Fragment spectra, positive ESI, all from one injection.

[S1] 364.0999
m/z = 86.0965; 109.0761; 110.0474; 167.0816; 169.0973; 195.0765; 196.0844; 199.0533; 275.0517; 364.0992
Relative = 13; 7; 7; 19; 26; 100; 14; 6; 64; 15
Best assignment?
Small ions: 169.0973 C8H13N2O2+, 167.0816 C8H11N2O2+, 109.0761 C6H9N2+, 86.0965 C5H12N+. Ranked ion formulas (unconfirmed): C13H22N3O5S2+ (score 0.11, explains 94%). RT 214 s.

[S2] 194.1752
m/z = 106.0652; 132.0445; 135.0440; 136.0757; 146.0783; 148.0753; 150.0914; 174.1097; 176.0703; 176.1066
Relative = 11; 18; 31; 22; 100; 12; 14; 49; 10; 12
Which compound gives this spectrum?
Unknown. RT 214 s.

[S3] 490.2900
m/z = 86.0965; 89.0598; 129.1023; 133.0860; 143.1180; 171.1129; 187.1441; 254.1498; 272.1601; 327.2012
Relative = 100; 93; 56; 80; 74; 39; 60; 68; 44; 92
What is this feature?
Small ions: 171.1129 C8H15N2O2+, 143.1180 C7H15N2O+, 133.0860 C6H13O3+, 129.1023 C6H13N2O+, 89.0598 C4H9O2+, 86.0965 C5H12N+. Often a marker: 133.0860 (polyethylene glycol unit), 89.0598 (polyethylene glycol unit); isomers are possible. RT 215 s.

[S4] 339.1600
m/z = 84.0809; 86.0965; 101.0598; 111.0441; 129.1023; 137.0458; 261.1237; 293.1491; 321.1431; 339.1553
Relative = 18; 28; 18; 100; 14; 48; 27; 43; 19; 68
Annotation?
Small ions: 137.0458 C5H5N4O+, 129.1023 C6H13N2O+, 111.0441 C6H7O2+, 101.0598 C5H9O2+, 86.0965 C5H12N+, 84.0809 C5H10N+. Often a marker: 86.0965 (leucine or isoleucine immonium), 84.0809 (lysine or pipecolate immonium); isomers are possible. RT 215 s.

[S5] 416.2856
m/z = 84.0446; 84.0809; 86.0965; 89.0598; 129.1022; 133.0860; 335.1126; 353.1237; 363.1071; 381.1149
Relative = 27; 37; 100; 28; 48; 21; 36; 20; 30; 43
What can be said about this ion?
Ion formula probably C18H42NO9+. This scan alone may not settle the call. RT 216 s.

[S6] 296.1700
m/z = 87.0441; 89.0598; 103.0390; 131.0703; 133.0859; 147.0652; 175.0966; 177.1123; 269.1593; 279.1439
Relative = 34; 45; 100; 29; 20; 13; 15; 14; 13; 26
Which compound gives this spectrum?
[M+NH4]+ of C12H22O7; best candidate, uncertain: 1,4,7,10,13,16-hexaoxacyclooctadecan-2-one, O=C1COCCOCCOCCOCCOCCO1. RT 217 s.
Structure candidates for C12H22O7 [M+NH4]+, most likely first: 1,4,7,10,13,16-hexaoxacyclooctadecan-2-one, O=C1COCCOCCOCCOCCOCCO1, p=0.66; something else, p=0.34
Peak assignments: 279.1439: C12H23O7+; 269.1593: C11H25O7+; 177.1123: C8H17O4+; 175.0966: C8H15O4+; 147.0652: C6H11O4+; 133.0859: C6H13O3+; 131.0703: C6H11O3+; 103.0390: C4H7O3+; 89.0598: C4H9O2+; 87.0441: C4H7O2+

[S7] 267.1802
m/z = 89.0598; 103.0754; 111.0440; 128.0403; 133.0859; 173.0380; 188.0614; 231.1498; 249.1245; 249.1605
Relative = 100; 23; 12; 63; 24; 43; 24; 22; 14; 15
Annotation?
Small ions: 133.0859 C6H13O3+, 103.0754 C5H11O2+, 89.0598 C4H9O2+. Often a marker: 133.0859 (polyethylene glycol unit), 89.0598 (polyethylene glycol unit); isomers are possible. RT 217 s.

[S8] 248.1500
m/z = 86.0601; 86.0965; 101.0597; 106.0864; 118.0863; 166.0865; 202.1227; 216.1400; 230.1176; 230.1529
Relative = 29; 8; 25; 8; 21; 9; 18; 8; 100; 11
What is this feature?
Ion formula probably C11H22NO5+. RT 219 s.

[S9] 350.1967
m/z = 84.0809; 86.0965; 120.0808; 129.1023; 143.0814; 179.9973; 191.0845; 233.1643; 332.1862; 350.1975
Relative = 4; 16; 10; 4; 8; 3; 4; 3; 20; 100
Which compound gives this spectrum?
Ion formula probably C19H28NO5+. This scan alone may not settle the call. RT 219 s.
Peak assignments: 350.1975: C19H28NO5+ precursor; 332.1862: C19H26NO4+; 120.0808: C8H10N+; 86.0965: C5H12N+; 84.0809: C5H10N+

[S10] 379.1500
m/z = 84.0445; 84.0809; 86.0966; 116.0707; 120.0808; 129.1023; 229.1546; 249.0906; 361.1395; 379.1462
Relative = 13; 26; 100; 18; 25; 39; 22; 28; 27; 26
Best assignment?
Ion formula probably C18H23N2O7+. RT 220 s.
Peak assignments: 379.1462: C18H23N2O7+ precursor; 361.1395: C18H21N2O6+; 249.0906: C17H13O2+; 129.1023: C6H13N2O+; 120.0808: C8H10N+; 116.0707: C5H10NO2+; 86.0966: C5H12N+; 84.0809: C5H10N+; 84.0445: C4H6NO+

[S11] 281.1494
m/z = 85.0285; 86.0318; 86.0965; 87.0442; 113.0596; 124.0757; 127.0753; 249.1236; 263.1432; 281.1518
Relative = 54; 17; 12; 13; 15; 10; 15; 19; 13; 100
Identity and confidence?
Losses from the precursor: CH4O to 249.1236. Small ions: 127.0753 C7H11O2+, 124.0757 C7H10NO+, 113.0596 C6H9O2+, 87.0442 C4H7O2+, 86.0965 C5H12N+, 85.0285 C4H5O2+. Often a marker: 86.0965 (leucine or isoleucine immonium); isomers are possible. RT 220 s.

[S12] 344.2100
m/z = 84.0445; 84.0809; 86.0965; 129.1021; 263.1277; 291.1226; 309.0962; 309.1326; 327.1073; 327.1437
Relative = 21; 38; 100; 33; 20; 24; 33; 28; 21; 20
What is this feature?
Small ions: 129.1021 C6H13N2O+, 86.0965 C5H12N+, 84.0809 C5H10N+, 84.0445 C4H6NO+. Often a marker: 86.0965 (leucine or isoleucine immonium), 84.0809 (lysine or pipecolate immonium), 84.0445 (glutamate or glutamine fragment); isomers are possible. RT 220 s.

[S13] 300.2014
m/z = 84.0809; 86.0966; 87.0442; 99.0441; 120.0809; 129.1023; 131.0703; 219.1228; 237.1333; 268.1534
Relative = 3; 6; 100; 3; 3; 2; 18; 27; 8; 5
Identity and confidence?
[M+NH4]+ of C12H26O7; best candidate, uncertain: Hexaethylene glycol, OCCOCCOCCOCCOCCOCCO. RT 221 s.
Structure candidates for C12H26O7 [M+NH4]+, most likely first: Hexaethylene glycol, OCCOCCOCCOCCOCCOCCO, p=0.60; something else, p=0.40
Peak assignments: 237.1333: C10H21O6+; 219.1228: C10H19O5+; 131.0703: C6H11O3+; 87.0442: C4H7O2+

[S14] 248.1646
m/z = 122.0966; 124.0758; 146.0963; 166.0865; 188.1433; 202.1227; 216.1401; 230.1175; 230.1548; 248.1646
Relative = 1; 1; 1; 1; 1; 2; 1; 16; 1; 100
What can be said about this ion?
Ion formula probably C15H22NO2+. RT 221 s.

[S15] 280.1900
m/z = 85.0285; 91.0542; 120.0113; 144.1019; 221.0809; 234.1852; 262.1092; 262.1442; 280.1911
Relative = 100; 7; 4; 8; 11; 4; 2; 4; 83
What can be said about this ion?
Ion formula probably C16H26NO3+. RT 222 s.
Peak assignments: 280.1911: C16H26NO3+ precursor; 234.1852: C15H24NO+; 144.1019: C7H14NO2+; 91.0542: C7H7+; 85.0285: C4H5O2+

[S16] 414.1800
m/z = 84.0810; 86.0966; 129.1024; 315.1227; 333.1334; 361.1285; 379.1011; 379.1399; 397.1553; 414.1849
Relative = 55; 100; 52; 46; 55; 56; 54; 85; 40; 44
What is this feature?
Reads as metal adduct ion. RT 222 s.

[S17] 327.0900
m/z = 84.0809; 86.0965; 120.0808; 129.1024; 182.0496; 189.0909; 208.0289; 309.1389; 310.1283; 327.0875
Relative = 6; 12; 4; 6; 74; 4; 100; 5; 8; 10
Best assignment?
Probably not a sample metabolite as such: calcium adduct ion, CaC17H19O4+. RT 222 s.

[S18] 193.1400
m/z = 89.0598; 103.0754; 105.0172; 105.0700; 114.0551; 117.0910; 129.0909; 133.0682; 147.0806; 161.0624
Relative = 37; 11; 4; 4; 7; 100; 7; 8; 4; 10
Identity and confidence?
No confident match or formula. RT 223 s.

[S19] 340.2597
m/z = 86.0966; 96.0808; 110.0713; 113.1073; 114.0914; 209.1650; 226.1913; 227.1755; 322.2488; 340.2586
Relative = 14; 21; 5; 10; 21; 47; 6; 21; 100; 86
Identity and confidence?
[M+H]+ of C18H33N3O3; best candidate, uncertain: O=C1CCCCCNC(=O)CCCCCNC(=O)CCCCCN1. RT 223 s.
Structure candidates, most likely first: O=C1CCCCCNC(=O)CCCCCNC(=O)CCCCCN1 as [M+H]+, p=0.67; 6-[6-(6-aminohexanoylamino)hexanoylamino]hexanoic acid, NCCCCCC(=O)NCCCCCC(=O)NCCCCCC(=O)O as [M+H-H2O]+, p=0.03; something else, p=0.30
Peak assignments: 340.2586: C18H34N3O3+ precursor; 322.2488: C18H32N3O2+; 227.1755: C12H23N2O2+; 226.1913: C12H24N3O+; 209.1650: C12H21N2O+; 114.0914: C6H12NO+; 113.1073: C6H13N2+; 110.0713: C5H8N3+; 96.0808: C6H10N+; 86.0966: C5H12N+

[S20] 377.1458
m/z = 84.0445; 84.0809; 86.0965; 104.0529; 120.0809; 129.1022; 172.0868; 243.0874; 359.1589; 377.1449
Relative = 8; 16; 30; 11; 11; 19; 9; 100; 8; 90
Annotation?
[M+H]+ of C17H20N4O6; best candidate, uncertain: Riboflavin, Cc1cc2nc3c(=O)[nH]c(=O)nc-3n(CC(O)C(O)C(O)CO)c2cc1C. Likely class: Pteridines and derivatives. RT 225 s.
Structure candidates for C17H20N4O6 [M+H]+, most likely first: Riboflavin, Cc1cc2nc3c(=O)[nH]c(=O)nc-3n(CC(O)C(O)C(O)CO)c2cc1C, p=0.61; Cc1cc2nc3[nH]c(=O)n(CC(O)C(O)C(O)CO)c(=O)c3nc2cc1C, p=0.09; Cc1cccc2c1nc1c(=O)n(C)c(=O)nc-1n2CC(O)C(O)C(O)CO, p=0.08; Cc1cc2nc(-c3nnco3)c(=O)n(CC(O)C(O)C(O)CO)c2cc1C, p=0.07; Cc1ccc2c(nc3c(=O)[nH]c(=O)nc-3n2CC(O)C(O)C(O)CO)c1C, p=0.03; something else, p=0.12
Peak assignments: 377.1449: C17H21N4O6+ precursor; 243.0874: C12H11N4O2+; 172.0868: C10H10N3+; 129.1022: C6H13N2O+; 120.0809: C8H10N+; 86.0965: C5H12N+; 84.0809: C5H10N+; 84.0445: C4H6NO+

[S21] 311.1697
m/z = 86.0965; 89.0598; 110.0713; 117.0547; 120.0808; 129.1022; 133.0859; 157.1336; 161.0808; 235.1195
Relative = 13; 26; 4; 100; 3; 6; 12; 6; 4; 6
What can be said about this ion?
Small ions: 157.1336 C8H17N2O+, 133.0859 C6H13O3+, 129.1022 C6H13N2O+, 117.0547 C5H9O3+, 89.0598 C4H9O2+, 86.0965 C5H12N+. Often a marker: 89.0598 (polyethylene glycol unit); isomers are possible. RT 225 s.

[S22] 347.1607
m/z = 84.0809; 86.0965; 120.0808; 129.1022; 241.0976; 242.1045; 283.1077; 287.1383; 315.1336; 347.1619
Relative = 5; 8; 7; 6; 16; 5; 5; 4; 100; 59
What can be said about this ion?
[M+H]+ of C18H22N2O5; a weak lead is COc1cc(-c2nc3c(n2O)C(=O)CC(C)(C)C3)cc(OC)c1OC or something close to it. RT 226 s.
Peak assignments: 347.1619: C18H23N2O5+ precursor; 315.1336: C17H19N2O4+; 287.1383: C16H19N2O3+; 283.1077: C16H15N2O3+; 241.0976: C14H13N2O2+; 129.1022: C6H13N2O+; 120.0808: C8H10N+; 86.0965: C5H12N+; 84.0809: C5H10N+

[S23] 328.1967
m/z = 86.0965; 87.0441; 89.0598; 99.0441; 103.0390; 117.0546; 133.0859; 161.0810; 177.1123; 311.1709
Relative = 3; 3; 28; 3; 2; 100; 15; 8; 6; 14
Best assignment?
Likely COC(=O)COCCOCCOCCOCCOCCO (C13H26O8, [M+NH4]+). RT 227 s.
Structure candidates for C13H26O8 [M+NH4]+, most likely first: COC(=O)COCCOCCOCCOCCOCCO, p=0.72; something else, p=0.28
Peak assignments: 311.1709: C13H27O8+; 177.1123: C8H17O4+ (piece *CCOCCOCCOCCO); 161.0810: C7H13O4+; 133.0859: C6H13O3+ (piece *CCOCCOCCO); 117.0546: C5H9O3+; 89.0598: C4H9O2+ (piece *CCOCCO)

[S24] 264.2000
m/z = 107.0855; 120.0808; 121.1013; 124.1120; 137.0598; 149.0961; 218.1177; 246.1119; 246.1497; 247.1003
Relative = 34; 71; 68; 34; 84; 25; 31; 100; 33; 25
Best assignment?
Unknown. RT 228 s.

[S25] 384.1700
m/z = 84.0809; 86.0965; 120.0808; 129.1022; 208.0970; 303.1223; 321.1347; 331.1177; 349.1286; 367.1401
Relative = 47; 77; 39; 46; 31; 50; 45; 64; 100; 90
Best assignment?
Reads as metal adduct ion. RT 229 s.

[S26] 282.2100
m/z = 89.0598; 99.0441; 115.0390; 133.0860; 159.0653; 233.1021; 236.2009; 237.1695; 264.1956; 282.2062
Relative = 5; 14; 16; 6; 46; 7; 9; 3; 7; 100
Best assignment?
No confident match or formula. RT 229 s.

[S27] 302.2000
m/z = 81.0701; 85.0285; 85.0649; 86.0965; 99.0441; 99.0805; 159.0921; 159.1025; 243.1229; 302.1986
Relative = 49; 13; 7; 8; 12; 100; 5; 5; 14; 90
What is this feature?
Small ions: 99.0805 C6H11O+, 99.0441 C5H7O2+, 86.0965 C5H12N+, 85.0649 C5H9O+, 85.0285 C4H5O2+, 81.0701 C6H9+. RT 230 s.

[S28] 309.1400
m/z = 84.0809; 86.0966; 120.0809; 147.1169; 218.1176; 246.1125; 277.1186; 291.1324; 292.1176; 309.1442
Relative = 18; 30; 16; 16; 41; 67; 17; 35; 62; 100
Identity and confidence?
Probably not a sample metabolite as such: calcium adduct ion, CaC10H27N3O3S+. RT 230 s.

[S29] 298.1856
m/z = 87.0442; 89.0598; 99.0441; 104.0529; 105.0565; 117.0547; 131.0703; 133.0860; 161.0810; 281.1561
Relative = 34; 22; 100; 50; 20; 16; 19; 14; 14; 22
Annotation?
Ion C12H28NO7+, likely [M+NH4]+ of C12H24O7; structure open. This scan alone may not settle the call. RT 230 s.
Peak assignments: 161.0810: C7H13O4+; 133.0860: C6H13O3+; 131.0703: C6H11O3+; 117.0547: C5H9O3+; 99.0441: C5H7O2+; 89.0598: C4H9O2+; 87.0442: C4H7O2+

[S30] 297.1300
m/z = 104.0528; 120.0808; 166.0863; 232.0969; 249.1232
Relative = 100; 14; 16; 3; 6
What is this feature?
Not annotated. RT 231 s.

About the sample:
Source given for the study: environmental samples
Instrument: Q Exactive
Material: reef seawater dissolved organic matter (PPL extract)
Setting: coral reef, Moorea
Extract: solid-phase extraction (PPL)
Data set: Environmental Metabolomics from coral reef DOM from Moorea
